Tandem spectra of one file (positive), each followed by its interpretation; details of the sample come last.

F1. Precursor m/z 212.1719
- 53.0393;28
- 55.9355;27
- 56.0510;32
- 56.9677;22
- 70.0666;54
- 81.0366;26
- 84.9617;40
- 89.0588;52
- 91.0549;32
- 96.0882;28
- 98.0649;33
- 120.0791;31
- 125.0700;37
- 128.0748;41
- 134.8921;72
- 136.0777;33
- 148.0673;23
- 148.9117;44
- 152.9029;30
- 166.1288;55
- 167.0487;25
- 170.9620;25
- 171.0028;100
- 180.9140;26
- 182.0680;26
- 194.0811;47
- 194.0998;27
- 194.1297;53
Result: No formula scored well. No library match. Retention 21.5 min.

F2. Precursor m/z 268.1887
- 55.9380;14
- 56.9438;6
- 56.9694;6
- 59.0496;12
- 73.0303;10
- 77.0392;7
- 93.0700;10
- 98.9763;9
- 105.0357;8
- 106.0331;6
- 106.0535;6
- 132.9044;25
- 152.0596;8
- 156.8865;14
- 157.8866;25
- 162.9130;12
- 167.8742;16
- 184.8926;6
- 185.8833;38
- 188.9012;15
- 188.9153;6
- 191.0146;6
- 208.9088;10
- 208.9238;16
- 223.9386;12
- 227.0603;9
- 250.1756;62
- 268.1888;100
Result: Low-mass fragments fit 59.0496 C3H7O+. No formula scored well. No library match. Retention 21.6 min.

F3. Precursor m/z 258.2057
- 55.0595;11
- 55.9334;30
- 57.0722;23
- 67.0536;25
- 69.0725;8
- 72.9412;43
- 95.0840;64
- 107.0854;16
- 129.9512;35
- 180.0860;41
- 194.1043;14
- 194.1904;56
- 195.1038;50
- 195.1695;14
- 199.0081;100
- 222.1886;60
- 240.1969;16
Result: Best ion formula, uncertain: C14H28NO3+. Some main peaks are unassigned, so the spectrum may be mixed. Retention 21.6 min.

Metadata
Source given for the study: vinegar
MS platform: Agilent 5977B,  TripleTOF5600
This injection: material: commercial vinegar
Project: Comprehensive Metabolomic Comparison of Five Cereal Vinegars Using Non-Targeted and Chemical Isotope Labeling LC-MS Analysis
Keywords: GC-MS, LC-MS
